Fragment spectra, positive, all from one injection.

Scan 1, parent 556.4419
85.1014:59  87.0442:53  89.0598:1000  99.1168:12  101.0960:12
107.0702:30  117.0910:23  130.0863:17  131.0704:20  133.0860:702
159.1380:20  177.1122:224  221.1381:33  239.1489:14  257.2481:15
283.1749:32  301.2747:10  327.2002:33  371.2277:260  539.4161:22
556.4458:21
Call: Likely Octaethylene glycol monododecyl ether, CCCCCCCCCCCCOCCOCCOCCOCCOCCOCCOCCOCCO or a close isomer (C28H58O9, [M+NH4]+). Class: Organooxygen compounds. Estimated probability 0.74. It comes off at 648 s.
Peaks:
m/z 556.4458 C28H62NO9+ (precursor)
m/z 371.2277 C16H35O9+
m/z 177.1122 C8H17O4+
m/z 133.0860 C6H13O3+
m/z 89.0598 C4H9O2+
m/z 87.0442 C4H7O2+
m/z 85.1014 C6H13+
Chance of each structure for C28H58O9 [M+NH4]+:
Octaethylene glycol monododecyl ether, CCCCCCCCCCCCOCCOCCOCCOCCOCCOCCOCCOCCO (0.74)
something else (0.26)

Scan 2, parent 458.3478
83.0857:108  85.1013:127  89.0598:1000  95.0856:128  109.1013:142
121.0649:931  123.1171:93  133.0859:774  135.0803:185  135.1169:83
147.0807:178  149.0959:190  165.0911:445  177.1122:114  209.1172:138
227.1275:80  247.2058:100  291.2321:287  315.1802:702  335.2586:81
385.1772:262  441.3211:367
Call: Tentatively CCCCCCCCCc1ccc(OCCOCCOCCOCCOCCO)cc1 or a related isomer (C25H44O6, [M+NH4]+). Class: Benzene and substituted derivatives. Estimated probability 0.51. It comes off at 650 s.
Peaks:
m/z 441.3211 C25H45O6+ (loss of NH3)
m/z 315.1802 C16H27O6+
m/z 247.2058 C17H27O+
m/z 227.1275 C12H19O4+
m/z 209.1172 C12H17O3+
m/z 165.0911 C10H13O2+
m/z 149.0959 C10H13O+
m/z 147.0807 C10H11O+
m/z 135.1169 C10H15+
m/z 135.0803 C9H11O+
m/z 123.1171 C9H15+
m/z 121.0649 C8H9O+
m/z 109.1013 C8H13+
m/z 95.0856 C7H11+
m/z 85.1013 C6H13+
m/z 83.0857 C6H11+
Chance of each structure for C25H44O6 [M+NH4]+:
CCCCCCC(C)(C)c1ccc(OCCOCCOCCOCCOCCO)cc1 (0.28)
CCCCCCCCCc1ccc(OCCOCCOCCOCCOCCO)cc1 (0.14)
something else (0.58)

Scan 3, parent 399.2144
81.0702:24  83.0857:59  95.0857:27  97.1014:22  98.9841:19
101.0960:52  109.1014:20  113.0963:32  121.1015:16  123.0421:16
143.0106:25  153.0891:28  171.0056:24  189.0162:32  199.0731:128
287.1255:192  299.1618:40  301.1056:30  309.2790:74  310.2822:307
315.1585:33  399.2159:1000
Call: Ion formula probably C22H32NaO5+. Estimated probability 0.51. It comes off at 647 s.
Peaks:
m/z 399.2159 C22H32NaO5+ (precursor)
m/z 315.1585 C19H23O4+ (loss of C3H9NaO)
m/z 301.1056 C15H18NaO5+ (loss of C7H14)
m/z 299.1618 C17H24NaO3+
m/z 287.1255 C15H20NaO4+
m/z 199.0731 C11H12NaO2+
m/z 189.0162 C8H6NaO4+
m/z 153.0891 C7H14NaO2+
m/z 143.0106 C7H4NaO2+
m/z 123.0421 C5H8NaO2+
m/z 121.1015 C9H13+
m/z 113.0963 C7H13O+
m/z 109.1014 C8H13+
m/z 101.0960 C6H13O+
m/z 97.1014 C7H13+
m/z 95.0857 C7H11+
m/z 83.0857 C6H11+
m/z 81.0702 C6H9+

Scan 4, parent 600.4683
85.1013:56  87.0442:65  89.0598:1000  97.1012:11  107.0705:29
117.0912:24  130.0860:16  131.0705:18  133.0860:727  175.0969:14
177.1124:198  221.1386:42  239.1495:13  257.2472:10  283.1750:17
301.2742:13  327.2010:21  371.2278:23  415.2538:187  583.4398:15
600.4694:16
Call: Likely Polidocanol, CCCCCCCCCCCCOCCOCCOCCOCCOCCOCCOCCOCCOCCO or a close isomer (C30H62O10, [M+NH4]+). Class: Organooxygen compounds. Estimated probability 0.86. It comes off at 647 s.
Peaks:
m/z 600.4694 C30H66NO10+ (precursor)
m/z 415.2538 C18H39O10+
m/z 221.1386 C10H21O5+
m/z 177.1124 C8H17O4+
m/z 133.0860 C6H13O3+
m/z 89.0598 C4H9O2+
m/z 87.0442 C4H7O2+
m/z 85.1013 C6H13+
Chance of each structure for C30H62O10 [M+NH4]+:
Polidocanol, CCCCCCCCCCCCOCCOCCOCCOCCOCCOCCOCCOCCOCCO (0.86)
something else (0.14)

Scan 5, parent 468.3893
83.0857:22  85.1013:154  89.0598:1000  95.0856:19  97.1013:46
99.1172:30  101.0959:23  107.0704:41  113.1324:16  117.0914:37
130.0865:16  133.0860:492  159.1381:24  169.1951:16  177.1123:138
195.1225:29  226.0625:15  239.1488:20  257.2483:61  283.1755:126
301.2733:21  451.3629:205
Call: Ion C24H54NO7+, likely [M+NH4]+ of C24H50O7; structure open. Class: Organooxygen compounds. Estimated probability 0.81. It comes off at 657 s.
Peaks:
m/z 451.3629 C24H51O7+ (loss of NH3)
m/z 283.1755 C12H27O7+
m/z 257.2483 C16H33O2+
m/z 107.0704 C4H11O3+
m/z 97.1013 C7H13+
m/z 85.1013 C6H13+
Chance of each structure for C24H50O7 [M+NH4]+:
Hexaethylene glycol monododecyl ether, CCCCCCCCCCCCOCCOCCOCCOCCOCCOCCO (0.38)
CCCCCCCCCCC(C)OCCOCCOCCOCCOCCOCCO (in silico) (0.05)
something else (0.57)

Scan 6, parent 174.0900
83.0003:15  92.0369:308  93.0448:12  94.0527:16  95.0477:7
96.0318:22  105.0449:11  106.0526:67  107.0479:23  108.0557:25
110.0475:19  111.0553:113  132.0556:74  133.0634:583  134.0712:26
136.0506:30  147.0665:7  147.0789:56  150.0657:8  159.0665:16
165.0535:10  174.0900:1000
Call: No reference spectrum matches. No formula scored well. Low-mass fragments fit 132.0556 C7H6N3+. It comes off at 665 s.

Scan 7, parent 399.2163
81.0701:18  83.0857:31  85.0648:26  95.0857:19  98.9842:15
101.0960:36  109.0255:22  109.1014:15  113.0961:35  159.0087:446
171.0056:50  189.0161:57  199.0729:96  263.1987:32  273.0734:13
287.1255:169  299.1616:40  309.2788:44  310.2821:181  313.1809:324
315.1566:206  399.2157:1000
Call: Ion formula probably C22H32NaO5+. Estimated probability 0.69. It comes off at 650 s.
Peaks:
m/z 399.2157 C22H32NaO5+ (precursor)
m/z 315.1566 C17H24NaO4+ (loss of C5H8O)
m/z 313.1809 C20H25O3+ (loss of C2H7NaO2)
m/z 299.1616 C17H24NaO3+
m/z 287.1255 C15H20NaO4+
m/z 263.1987 C15H28NaO2+
m/z 199.0729 C11H12NaO2+
m/z 189.0161 C8H6NaO4+
m/z 113.0961 C7H13O+
m/z 109.0255 C4H6NaO2+
m/z 101.0960 C6H13O+
m/z 95.0857 C7H11+
m/z 85.0648 C5H9O+
m/z 83.0857 C6H11+
m/z 81.0701 C6H9+

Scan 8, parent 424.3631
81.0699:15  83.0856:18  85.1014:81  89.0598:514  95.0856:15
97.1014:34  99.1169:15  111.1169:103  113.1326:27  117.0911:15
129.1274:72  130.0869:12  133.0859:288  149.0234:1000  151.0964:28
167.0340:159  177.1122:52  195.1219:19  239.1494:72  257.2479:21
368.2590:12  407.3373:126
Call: Composition C22H50NO6+; not identified further. It comes off at 658 s.

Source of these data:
Source given for the study: environmental samples
MS platform: Q Exactive
Method: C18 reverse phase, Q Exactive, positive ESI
Extract: solid phase extraction (PPL), methanol
Material: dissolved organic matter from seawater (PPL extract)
Study: Lab ETNP 2017 and 2018
Repository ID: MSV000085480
